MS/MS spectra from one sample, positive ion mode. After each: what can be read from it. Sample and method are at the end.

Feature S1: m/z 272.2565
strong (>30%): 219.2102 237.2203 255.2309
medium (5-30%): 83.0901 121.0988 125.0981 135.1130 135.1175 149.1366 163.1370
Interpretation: Composition C16H34NO2+; not identified further. A better scan would help confirm this. (p = 0.97). Retention time: 141 s.
Structure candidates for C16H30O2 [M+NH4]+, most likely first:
- 5-Dodecyldihydro-2(3H)-furanone, CCCCCCCCCCCCC1CCC(=O)O1, p=27%
- 5-hexadecanolide, CCCCCCCCCCCC1CCCC(=O)O1, p=9%
- not listed, p=64%
Fragment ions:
- 255.2309: C16H31O2+ (NH3 lost)
- 237.2203: C16H29O+ (H2O + NH3 lost)
- 219.2102: C16H27+ (2 H2O + NH3 lost)
- 135.1175: C10H15+

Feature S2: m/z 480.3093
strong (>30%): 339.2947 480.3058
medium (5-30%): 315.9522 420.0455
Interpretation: Tentative composition C23H47NO7P+. A better scan would help confirm this. Retention time: 104 s.

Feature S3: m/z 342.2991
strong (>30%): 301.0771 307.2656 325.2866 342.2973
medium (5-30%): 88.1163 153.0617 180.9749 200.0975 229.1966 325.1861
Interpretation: Tentative composition C20H40NO3+. A better scan would help confirm this. Retention time: 93 s.

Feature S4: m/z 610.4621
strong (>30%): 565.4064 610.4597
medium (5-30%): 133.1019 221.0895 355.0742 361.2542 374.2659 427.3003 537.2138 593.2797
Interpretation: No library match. Formula: undetermined. Precursor loses C2H7N to 565.4064. Small ions: 133.1019 C10H13+. Retention time: 250 s.

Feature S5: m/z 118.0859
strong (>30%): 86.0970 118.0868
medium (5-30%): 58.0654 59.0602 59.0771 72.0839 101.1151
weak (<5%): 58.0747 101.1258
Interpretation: Composition C5H12NO2+; not identified further. Retention time: 103 s.

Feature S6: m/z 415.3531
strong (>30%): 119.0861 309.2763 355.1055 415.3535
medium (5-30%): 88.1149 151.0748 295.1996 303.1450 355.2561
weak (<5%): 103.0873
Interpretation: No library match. Formula: undetermined. Small ions: 119.0861 C9H11+, 103.0873 C4H11N2O+. Retention time: 193 s.

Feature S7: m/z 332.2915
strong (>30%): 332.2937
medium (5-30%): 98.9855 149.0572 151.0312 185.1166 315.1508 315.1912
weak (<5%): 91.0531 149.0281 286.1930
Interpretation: Tentative composition C20H39NNaO+. Another ion of the same compound would help confirm this. Retention time: 212 s.

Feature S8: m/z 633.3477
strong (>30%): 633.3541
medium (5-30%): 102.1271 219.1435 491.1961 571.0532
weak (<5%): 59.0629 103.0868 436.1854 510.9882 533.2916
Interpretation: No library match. Formula: undetermined. Small ions: 103.0868 C4H11N2O+, 102.1271 C6H16N+. Retention time: 174 s.

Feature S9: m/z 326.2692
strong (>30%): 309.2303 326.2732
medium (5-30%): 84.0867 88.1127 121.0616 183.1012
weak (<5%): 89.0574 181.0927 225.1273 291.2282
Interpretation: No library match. Tentative formulas, best first: C19H36NO3+ (52% of fragment height). Top candidate: [M+H]+ of C19H35NO3. Assuming C19H36NO3+: peaks explained: 183.1012 C10H15O3+, 88.1127 C5H14N+. Retention time: 96 s.

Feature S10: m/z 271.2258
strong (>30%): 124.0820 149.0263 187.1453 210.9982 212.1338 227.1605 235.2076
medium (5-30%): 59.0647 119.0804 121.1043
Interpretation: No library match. Formula: undetermined. Retention time: 139 s.

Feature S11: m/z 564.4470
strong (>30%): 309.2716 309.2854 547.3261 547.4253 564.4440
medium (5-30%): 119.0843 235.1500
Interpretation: Composition C30H62NO8+; not identified further. A better scan would help confirm this. Retention time: 182 s.

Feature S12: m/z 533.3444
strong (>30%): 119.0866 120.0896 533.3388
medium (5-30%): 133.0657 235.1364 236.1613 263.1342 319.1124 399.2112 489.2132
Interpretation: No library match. Formula: undetermined. Small ions: 119.0866 C9H11+. Retention time: 177 s.

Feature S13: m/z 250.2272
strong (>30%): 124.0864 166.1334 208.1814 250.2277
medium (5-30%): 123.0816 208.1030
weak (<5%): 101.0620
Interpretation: Likely formula C15H27N3 ([M+H]+, ion C15H28N3+). (p = 0.87). Retention time: 198 s.
Fragment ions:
- 250.2277: precursor
- 208.1814: C12H22N3+ (C3H6 lost)
- 166.1334: C9H16N3+ (C6H12 lost)
- 124.0864: C6H10N3+

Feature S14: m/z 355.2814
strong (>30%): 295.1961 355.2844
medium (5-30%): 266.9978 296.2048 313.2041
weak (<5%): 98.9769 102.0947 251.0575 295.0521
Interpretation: Composition C19H40NaO4+; not identified further. Another ion of the same compound would help confirm this. Retention time: 134 s.

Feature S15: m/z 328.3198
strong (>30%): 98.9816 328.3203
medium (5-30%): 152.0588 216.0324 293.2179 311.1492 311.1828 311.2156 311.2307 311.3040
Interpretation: Tentative composition C20H42NO2+. Retention time: 193 s.

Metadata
Organism or sample type: Homo sapiens
Sample metadata: method: positive ion mode; treatment: vehicle control (untreated); material: white adipose tissue
Project: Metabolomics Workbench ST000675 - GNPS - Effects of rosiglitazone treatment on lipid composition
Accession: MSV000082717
